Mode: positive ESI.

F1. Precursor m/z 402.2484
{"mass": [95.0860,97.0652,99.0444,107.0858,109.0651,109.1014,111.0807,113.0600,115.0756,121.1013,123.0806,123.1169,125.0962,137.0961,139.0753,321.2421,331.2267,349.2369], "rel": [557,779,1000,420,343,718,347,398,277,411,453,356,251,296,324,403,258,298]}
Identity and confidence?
Ion formula probably C20H36NO7+. (p = 0.76). tR 9.3 min.
Peaks: 95.0860 C7H11+ | 97.0652 C6H9O+ | 99.0444 C5H7O2+ | 107.0858 C8H11+ | 109.0651 C7H9O+ | 109.1014 C8H13+ | 111.0807 C7H11O+ | 113.0600 C6H9O2+ | 115.0756 C6H11O2+ | 123.1169 C9H15+ | 125.0962 C8H13O+ | 139.0753 C8H11O2+

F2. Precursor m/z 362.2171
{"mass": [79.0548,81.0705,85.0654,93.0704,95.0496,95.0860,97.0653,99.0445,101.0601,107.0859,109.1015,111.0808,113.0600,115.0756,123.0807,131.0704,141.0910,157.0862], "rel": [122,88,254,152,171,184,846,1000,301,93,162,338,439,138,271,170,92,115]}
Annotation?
Likely formula C17H28O7 ([M+NH4]+, ion C17H32NO7+). (p = 0.83). tR 9.4 min.
Peaks: 79.0548 C6H7+ | 81.0705 C6H9+ | 85.0654 C5H9O+ | 93.0704 C7H9+ | 95.0496 C6H7O+ | 95.0860 C7H11+ | 97.0653 C6H9O+ | 99.0445 C5H7O2+ | 101.0601 C5H9O2+ | 107.0859 C8H11+ | 109.1015 C8H13+ | 111.0808 C7H11O+ | 113.0600 C6H9O2+ | 115.0756 C6H11O2+ | 131.0704 C6H11O3+ | 141.0910 C8H13O2+ | 157.0862 C8H13O3+

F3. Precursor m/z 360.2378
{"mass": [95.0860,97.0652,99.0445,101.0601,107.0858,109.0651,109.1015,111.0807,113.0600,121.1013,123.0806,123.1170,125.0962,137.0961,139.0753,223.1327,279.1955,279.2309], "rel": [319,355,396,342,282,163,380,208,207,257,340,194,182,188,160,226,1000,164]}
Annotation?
Likely formula C18H30O6 ([M+NH4]+, ion C18H34NO6+). (p = 0.83). tR 9.4 min.
Peaks: 95.0860 C7H11+ | 97.0652 C6H9O+ | 99.0445 C5H7O2+ | 101.0601 C5H9O2+ | 107.0858 C8H11+ | 109.0651 C7H9O+ | 109.1015 C8H13+ | 111.0807 C7H11O+ | 113.0600 C6H9O2+ | 123.1170 C9H15+ | 125.0962 C8H13O+ | 139.0753 C8H11O2+ | 279.1955 C17H27O3+ loss of CH7NO3

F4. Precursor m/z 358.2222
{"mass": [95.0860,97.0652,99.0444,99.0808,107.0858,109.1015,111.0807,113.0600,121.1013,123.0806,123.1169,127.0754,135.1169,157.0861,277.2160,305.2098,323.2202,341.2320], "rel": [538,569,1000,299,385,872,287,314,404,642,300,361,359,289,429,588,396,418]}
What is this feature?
Likely formula C18H28O6 ([M+NH4]+, ion C18H32NO6+). (p = 0.88). tR 9.4 min.
Peaks: 95.0860 C7H11+ | 97.0652 C6H9O+ | 99.0444 C5H7O2+ | 99.0808 C6H11O+ | 107.0858 C8H11+ | 109.1015 C8H13+ | 111.0807 C7H11O+ | 113.0600 C6H9O2+ | 123.1169 C9H15+ | 127.0754 C7H11O2+ | 135.1169 C10H15+ | 157.0861 C8H13O3+

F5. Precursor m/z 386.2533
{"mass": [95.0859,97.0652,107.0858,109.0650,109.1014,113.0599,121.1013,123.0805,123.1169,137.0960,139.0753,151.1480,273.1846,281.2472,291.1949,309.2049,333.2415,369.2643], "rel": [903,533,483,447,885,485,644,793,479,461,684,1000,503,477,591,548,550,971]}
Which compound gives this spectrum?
Likely formula C20H32O6 ([M+NH4]+, ion C20H36NO6+). (p = 0.84). tR 9.4 min.
Peaks: 95.0859 C7H11+ | 97.0652 C6H9O+ | 107.0858 C8H11+ | 109.0650 C7H9O+ | 109.1014 C8H13+ | 113.0599 C6H9O2+ | 123.1169 C9H15+ | 139.0753 C8H11O2+ | 151.1480 C11H19+ | 273.1846 C18H25O2+ | 281.2472 C18H33O2+ | 291.1949 C18H27O3+ loss of C2H9NO3

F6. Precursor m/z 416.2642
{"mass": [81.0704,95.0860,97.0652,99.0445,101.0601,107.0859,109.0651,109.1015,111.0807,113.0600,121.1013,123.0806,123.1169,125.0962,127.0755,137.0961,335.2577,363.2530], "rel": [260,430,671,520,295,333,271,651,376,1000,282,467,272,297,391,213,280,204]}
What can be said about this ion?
Likely formula C21H34O7 ([M+NH4]+, ion C21H38NO7+). (p = 0.81). tR 9.5 min.
Peaks: 81.0704 C6H9+ | 95.0860 C7H11+ | 97.0652 C6H9O+ | 99.0445 C5H7O2+ | 101.0601 C5H9O2+ | 107.0859 C8H11+ | 109.0651 C7H9O+ | 109.1015 C8H13+ | 111.0807 C7H11O+ | 113.0600 C6H9O2+ | 123.1169 C9H15+ | 125.0962 C8H13O+ | 127.0755 C7H11O2+

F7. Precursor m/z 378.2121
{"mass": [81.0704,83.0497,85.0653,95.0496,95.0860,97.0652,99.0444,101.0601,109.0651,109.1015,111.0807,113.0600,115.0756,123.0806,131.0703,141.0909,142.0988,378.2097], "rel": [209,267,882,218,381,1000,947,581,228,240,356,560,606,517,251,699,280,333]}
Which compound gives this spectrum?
Ion formula probably C17H32NO8+. (p = 0.63). tR 9.6 min.
Peaks: 81.0704 C6H9+ | 83.0497 C5H7O+ | 85.0653 C5H9O+ | 95.0496 C6H7O+ | 95.0860 C7H11+ | 97.0652 C6H9O+ | 99.0444 C5H7O2+ | 101.0601 C5H9O2+ | 109.0651 C7H9O+ | 109.1015 C8H13+ | 111.0807 C7H11O+ | 113.0600 C6H9O2+ | 115.0756 C6H11O2+ | 131.0703 C6H11O3+ | 141.0909 C8H13O2+ | 378.2097 C17H32NO8+ precursor

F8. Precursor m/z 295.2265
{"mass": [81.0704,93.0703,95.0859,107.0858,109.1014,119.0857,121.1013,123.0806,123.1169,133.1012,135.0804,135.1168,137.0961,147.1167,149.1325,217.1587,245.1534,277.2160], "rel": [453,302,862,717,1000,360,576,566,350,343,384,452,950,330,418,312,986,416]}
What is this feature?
Likely formula C18H30O3 ([M+H]+, ion C18H31O3+). (p = 0.71). tR 9.9 min.
Peaks: 81.0704 C6H9+ | 93.0703 C7H9+ | 95.0859 C7H11+ | 107.0858 C8H11+ | 109.1014 C8H13+ | 119.0857 C9H11+ | 123.1169 C9H15+ | 135.0804 C9H11O+ | 135.1168 C10H15+ | 147.1167 C11H15+ | 149.1325 C11H17+ | 217.1587 C15H21O+ loss of C3H10O2 | 277.2160 C18H29O2+ loss of H2O

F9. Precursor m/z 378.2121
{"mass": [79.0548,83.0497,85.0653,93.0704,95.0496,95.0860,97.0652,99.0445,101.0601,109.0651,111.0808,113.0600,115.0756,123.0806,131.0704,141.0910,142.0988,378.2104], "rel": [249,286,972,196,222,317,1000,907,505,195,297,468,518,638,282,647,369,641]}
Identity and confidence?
Ion formula probably C17H32NO8+. (p = 0.59). tR 9.9 min.
Peaks: 79.0548 C6H7+ | 83.0497 C5H7O+ | 85.0653 C5H9O+ | 93.0704 C7H9+ | 95.0496 C6H7O+ | 95.0860 C7H11+ | 97.0652 C6H9O+ | 99.0445 C5H7O2+ | 101.0601 C5H9O2+ | 109.0651 C7H9O+ | 111.0808 C7H11O+ | 113.0600 C6H9O2+ | 115.0756 C6H11O2+ | 131.0704 C6H11O3+ | 141.0910 C8H13O2+ | 378.2104 C17H32NO8+ precursor

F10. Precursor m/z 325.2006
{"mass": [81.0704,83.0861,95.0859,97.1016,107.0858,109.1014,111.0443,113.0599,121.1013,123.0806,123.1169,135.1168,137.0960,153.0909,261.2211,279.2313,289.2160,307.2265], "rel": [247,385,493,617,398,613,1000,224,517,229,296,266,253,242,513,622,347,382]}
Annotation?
Likely formula C18H28O5 ([M+H]+, ion C18H29O5+). (p = 0.74). tR 10.0 min.
Peaks: 81.0704 C6H9+ | 83.0861 C6H11+ | 95.0859 C7H11+ | 97.1016 C7H13+ | 107.0858 C8H11+ | 109.1014 C8H13+ | 111.0443 C6H7O2+ | 113.0599 C6H9O2+ | 123.1169 C9H15+ | 135.1168 C10H15+ | 153.0909 C9H13O2+

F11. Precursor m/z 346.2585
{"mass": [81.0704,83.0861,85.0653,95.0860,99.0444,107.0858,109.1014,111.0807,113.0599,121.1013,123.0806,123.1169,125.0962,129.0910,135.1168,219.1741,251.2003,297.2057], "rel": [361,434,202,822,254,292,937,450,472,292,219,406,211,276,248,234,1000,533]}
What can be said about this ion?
Likely formula C18H32O5 ([M+NH4]+, ion C18H36NO5+). (p = 0.85). tR 10.0 min.
Peaks: 81.0704 C6H9+ | 83.0861 C6H11+ | 85.0653 C5H9O+ | 95.0860 C7H11+ | 99.0444 C5H7O2+ | 107.0858 C8H11+ | 109.1014 C8H13+ | 111.0807 C7H11O+ | 113.0599 C6H9O2+ | 123.1169 C9H15+ | 125.0962 C8H13O+ | 129.0910 C7H13O2+ | 135.1168 C10H15+ | 219.1741 C15H23O+ | 251.2003 C16H27O2+ loss of C2H9NO3 | 297.2057 C17H29O4+ loss of CH7NO

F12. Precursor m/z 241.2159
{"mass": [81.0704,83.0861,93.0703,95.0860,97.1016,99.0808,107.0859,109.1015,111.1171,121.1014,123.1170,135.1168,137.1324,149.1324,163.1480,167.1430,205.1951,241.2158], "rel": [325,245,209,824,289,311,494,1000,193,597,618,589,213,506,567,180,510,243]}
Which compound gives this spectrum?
Likely formula C15H28O2 ([M+H]+, ion C15H29O2+). (p = 0.87). tR 10.0 min.
Peaks: 81.0704 C6H9+ | 83.0861 C6H11+ | 93.0703 C7H9+ | 95.0860 C7H11+ | 97.1016 C7H13+ | 99.0808 C6H11O+ | 107.0859 C8H11+ | 109.1015 C8H13+ | 111.1171 C8H15+ | 123.1170 C9H15+ | 137.1324 C10H17+ | 163.1480 C12H19+ loss of C3H10O2 | 167.1430 C11H19O+ loss of C4H10O | 205.1951 C15H25+ loss of 2 H2O | 241.2158 C15H29O2+ precursor

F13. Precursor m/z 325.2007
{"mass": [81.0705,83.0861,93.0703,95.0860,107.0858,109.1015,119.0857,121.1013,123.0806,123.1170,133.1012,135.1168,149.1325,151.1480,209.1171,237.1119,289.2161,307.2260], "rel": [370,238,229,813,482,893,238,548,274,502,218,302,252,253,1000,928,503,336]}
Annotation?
Likely formula C18H28O5 ([M+H]+, ion C18H29O5+). (p = 0.79). tR 10.1 min.
Peaks: 81.0705 C6H9+ | 83.0861 C6H11+ | 93.0703 C7H9+ | 95.0860 C7H11+ | 107.0858 C8H11+ | 109.1015 C8H13+ | 119.0857 C9H11+ | 123.1170 C9H15+ | 135.1168 C10H15+ | 149.1325 C11H17+ | 151.1480 C11H19+ | 209.1171 C12H17O3+ | 237.1119 C13H17O4+ loss of C5H12O

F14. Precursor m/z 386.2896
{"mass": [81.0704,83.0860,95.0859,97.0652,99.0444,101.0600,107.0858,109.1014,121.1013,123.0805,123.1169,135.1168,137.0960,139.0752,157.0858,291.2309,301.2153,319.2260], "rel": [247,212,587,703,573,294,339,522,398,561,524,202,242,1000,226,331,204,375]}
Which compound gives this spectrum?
Likely formula C21H36O5 ([M+NH4]+, ion C21H40NO5+). (p = 0.72). tR 10.1 min.
Peaks: 81.0704 C6H9+ | 83.0860 C6H11+ | 95.0859 C7H11+ | 97.0652 C6H9O+ | 99.0444 C5H7O2+ | 101.0600 C5H9O2+ | 107.0858 C8H11+ | 109.1014 C8H13+ | 123.1169 C9H15+ | 135.1168 C10H15+ | 139.0752 C8H11O2+ | 157.0858 C8H13O3+

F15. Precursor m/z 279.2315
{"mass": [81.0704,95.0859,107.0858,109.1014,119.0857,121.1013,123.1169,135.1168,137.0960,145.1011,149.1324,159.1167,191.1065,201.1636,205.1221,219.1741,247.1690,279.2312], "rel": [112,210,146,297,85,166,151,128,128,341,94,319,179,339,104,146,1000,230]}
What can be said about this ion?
Composition C18H31O2+; not identified further. (p = 1.00). tR 10.3 min.
Peaks: 81.0704 C6H9+ | 95.0859 C7H11+ | 107.0858 C8H11+ | 109.1014 C8H13+ | 119.0857 C9H11+ | 123.1169 C9H15+ | 135.1168 C10H15+ | 145.1011 C11H13+ | 149.1324 C11H17+ | 201.1636 C15H21+ loss of C3H10O2 | 219.1741 C15H23O+ loss of C3H8O | 279.2312 C18H31O2+ precursor

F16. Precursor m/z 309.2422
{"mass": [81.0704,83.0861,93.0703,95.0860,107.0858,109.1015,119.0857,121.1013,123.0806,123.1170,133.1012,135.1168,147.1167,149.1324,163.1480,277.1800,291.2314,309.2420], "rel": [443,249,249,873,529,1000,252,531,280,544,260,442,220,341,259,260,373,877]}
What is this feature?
Tentatively the lipid MG 16:2 (C19H34O4, [M+H-H2O]+). (p = 0.55). tR 10.3 min.
Peaks: 81.0704 C6H9+ | 83.0861 C6H11+ | 93.0703 C7H9+ | 95.0860 C7H11+ | 107.0858 C8H11+ | 109.1015 C8H13+ | 119.0857 C9H11+ | 123.1170 C9H15+ | 135.1168 C10H15+ | 147.1167 C11H15+ | 149.1324 C11H17+ | 163.1480 C12H19+ | 291.2314 C19H31O2+ loss of H2O | 309.2420 C19H33O3+ precursor

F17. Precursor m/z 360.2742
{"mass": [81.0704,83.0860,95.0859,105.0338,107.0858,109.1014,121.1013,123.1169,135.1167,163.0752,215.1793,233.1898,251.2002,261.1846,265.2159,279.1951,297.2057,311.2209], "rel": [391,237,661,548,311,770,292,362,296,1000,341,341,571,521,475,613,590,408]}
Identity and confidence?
Likely formula C19H34O5 ([M+NH4]+, ion C19H38NO5+). A better scan would help confirm this. (p = 0.84). tR 10.4 min.
Peaks: 81.0704 C6H9+ | 83.0860 C6H11+ | 95.0859 C7H11+ | 105.0338 C7H5O+ | 107.0858 C8H11+ | 109.1014 C8H13+ | 123.1169 C9H15+ | 135.1167 C10H15+ | 163.0752 C10H11O2+ | 215.1793 C16H23+ | 233.1898 C16H25O+ | 251.2002 C16H27O2+ | 261.1846 C17H25O2+ loss of C2H13NO3 | 265.2159 C17H29O2+ loss of C2H9NO3 | 279.1951 C17H27O3+ loss of C2H11NO2 | 297.2057 C17H29O4+ loss of C2H9NO

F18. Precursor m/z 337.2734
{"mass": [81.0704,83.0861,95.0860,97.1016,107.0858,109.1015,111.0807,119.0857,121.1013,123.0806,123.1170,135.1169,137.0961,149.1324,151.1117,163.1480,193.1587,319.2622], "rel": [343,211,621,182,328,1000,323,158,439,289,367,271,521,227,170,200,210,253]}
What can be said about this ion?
Tentatively the lipid MG 18:2 (C21H38O4, [M+H-H2O]+). (p = 0.62). tR 10.5 min.
Peaks: 81.0704 C6H9+ | 83.0861 C6H11+ | 95.0860 C7H11+ | 97.1016 C7H13+ | 107.0858 C8H11+ | 109.1015 C8H13+ | 111.0807 C7H11O+ | 119.0857 C9H11+ | 123.1170 C9H15+ | 135.1169 C10H15+ | 149.1324 C11H17+ | 151.1117 C10H15O+ | 163.1480 C12H19+ | 193.1587 C13H21O+

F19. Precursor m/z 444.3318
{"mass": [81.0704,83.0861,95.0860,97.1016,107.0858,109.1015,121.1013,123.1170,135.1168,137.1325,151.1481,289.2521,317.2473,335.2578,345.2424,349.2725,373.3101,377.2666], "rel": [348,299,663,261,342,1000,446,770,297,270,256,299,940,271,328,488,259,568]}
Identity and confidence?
Ion formula probably C24H46NO6+. The call may need more than this one scan. (p = 0.56). tR 10.7 min.
Peaks: 81.0704 C6H9+ | 83.0861 C6H11+ | 95.0860 C7H11+ | 97.1016 C7H13+ | 107.0858 C8H11+ | 109.1015 C8H13+ | 123.1170 C9H15+ | 135.1168 C10H15+ | 137.1325 C10H17+ | 151.1481 C11H19+ | 317.2473 C21H33O2+ | 335.2578 C21H35O3+ | 345.2424 C22H33O3+ loss of C2H13NO3

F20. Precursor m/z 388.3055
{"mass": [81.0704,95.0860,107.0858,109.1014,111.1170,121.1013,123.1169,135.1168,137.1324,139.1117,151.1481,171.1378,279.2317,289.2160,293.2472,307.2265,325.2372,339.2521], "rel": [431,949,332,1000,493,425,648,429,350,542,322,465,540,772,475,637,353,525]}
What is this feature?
Likely formula C21H38O5 ([M+NH4]+, ion C21H42NO5+). (p = 0.89). tR 10.7 min.
Peaks: 81.0704 C6H9+ | 95.0860 C7H11+ | 107.0858 C8H11+ | 109.1014 C8H13+ | 111.1170 C8H15+ | 123.1169 C9H15+ | 135.1168 C10H15+ | 137.1324 C10H17+ | 139.1117 C9H15O+ | 151.1481 C11H19+ | 171.1378 C10H19O2+ | 279.2317 C18H31O2+ | 289.2160 C19H29O2+ loss of C2H13NO3 | 293.2472 C19H33O2+ loss of C2H9NO3 | 307.2265 C19H31O3+ loss of C2H11NO2 | 325.2372 C19H33O4+ loss of C2H9NO

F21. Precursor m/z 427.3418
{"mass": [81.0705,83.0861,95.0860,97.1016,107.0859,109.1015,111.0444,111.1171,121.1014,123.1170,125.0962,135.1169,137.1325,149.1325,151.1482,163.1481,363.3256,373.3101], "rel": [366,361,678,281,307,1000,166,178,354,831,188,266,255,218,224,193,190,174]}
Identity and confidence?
Likely formula C25H46O5 ([M+H]+, ion C25H47O5+). (p = 0.88). tR 10.7 min.
Peaks: 81.0705 C6H9+ | 83.0861 C6H11+ | 95.0860 C7H11+ | 97.1016 C7H13+ | 107.0859 C8H11+ | 109.1015 C8H13+ | 111.0444 C6H7O2+ | 111.1171 C8H15+ | 123.1170 C9H15+ | 125.0962 C8H13O+ | 135.1169 C10H15+ | 137.1325 C10H17+ | 149.1325 C11H17+ | 151.1482 C11H19+ | 163.1481 C12H19+ | 363.3256 C24H43O2+ loss of CH2O2 + H2O | 373.3101 C25H41O2+ loss of 3 H2O

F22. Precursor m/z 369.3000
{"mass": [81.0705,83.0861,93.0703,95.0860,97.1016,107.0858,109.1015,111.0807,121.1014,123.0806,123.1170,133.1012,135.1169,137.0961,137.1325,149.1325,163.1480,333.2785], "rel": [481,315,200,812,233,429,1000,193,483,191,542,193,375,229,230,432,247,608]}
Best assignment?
Likely formula C22H40O4 ([M+H]+, ion C22H41O4+). (p = 0.76). tR 10.7 min.
Peaks: 81.0705 C6H9+ | 83.0861 C6H11+ | 93.0703 C7H9+ | 95.0860 C7H11+ | 97.1016 C7H13+ | 107.0858 C8H11+ | 109.1015 C8H13+ | 111.0807 C7H11O+ | 123.1170 C9H15+ | 135.1169 C10H15+ | 137.1325 C10H17+ | 149.1325 C11H17+ | 163.1480 C12H19+ | 333.2785 C22H37O2+ loss of 2 H2O

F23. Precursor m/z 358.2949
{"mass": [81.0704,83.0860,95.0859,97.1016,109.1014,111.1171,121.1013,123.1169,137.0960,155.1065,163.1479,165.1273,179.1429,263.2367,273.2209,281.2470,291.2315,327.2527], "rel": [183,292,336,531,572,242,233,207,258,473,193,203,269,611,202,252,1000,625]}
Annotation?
Tentatively the lipid FA 19:2;O2 methyl ester (C20H36O4, [M+NH4]+). (p = 0.51). tR 10.7 min.
Peaks: 81.0704 C6H9+ | 83.0860 C6H11+ | 95.0859 C7H11+ | 97.1016 C7H13+ | 109.1014 C8H13+ | 111.1171 C8H15+ | 123.1169 C9H15+ | 155.1065 C9H15O2+ | 163.1479 C12H19+ | 165.1273 C11H17O+ | 179.1429 C12H19O+ | 263.2367 C18H31O+ loss of C2H9NO3 | 273.2209 C19H29O+ loss of CH11NO3 | 281.2470 C18H33O2+ loss of C2H7NO2 | 291.2315 C19H31O2+ loss of CH9NO2 | 327.2527 C19H35O4+ loss of CH5N

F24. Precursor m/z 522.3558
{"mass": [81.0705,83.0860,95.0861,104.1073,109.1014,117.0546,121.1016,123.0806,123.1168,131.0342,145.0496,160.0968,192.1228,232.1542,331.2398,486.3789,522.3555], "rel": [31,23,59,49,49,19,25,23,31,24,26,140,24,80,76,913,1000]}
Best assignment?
Ion formula probably C28H53KNO5+. This ion alone may not settle the call. tR 11.0 min.

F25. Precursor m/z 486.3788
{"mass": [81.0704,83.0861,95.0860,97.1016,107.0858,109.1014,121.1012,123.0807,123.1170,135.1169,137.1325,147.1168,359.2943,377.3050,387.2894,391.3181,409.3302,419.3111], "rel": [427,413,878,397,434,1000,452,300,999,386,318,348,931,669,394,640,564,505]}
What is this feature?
Likely formula C27H48O6 ([M+NH4]+, ion C27H52NO6+). (p = 0.78). tR 11.1 min.
Peaks: 81.0704 C6H9+ | 83.0861 C6H11+ | 95.0860 C7H11+ | 97.1016 C7H13+ | 107.0858 C8H11+ | 109.1014 C8H13+ | 123.1170 C9H15+ | 135.1169 C10H15+ | 137.1325 C10H17+ | 147.1168 C11H15+ | 359.2943 C24H39O2+ | 377.3050 C24H41O3+ | 387.2894 C25H39O3+ loss of C2H13NO3

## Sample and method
Source given for the study: environmental samples
Acquired on: Q Exactive
Extract: solid-phase extraction, PPL cartridge
Setting: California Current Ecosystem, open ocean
Material: seawater dissolved organic matter
Study: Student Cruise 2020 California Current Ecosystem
Tags: DOM, Ocean, CCE
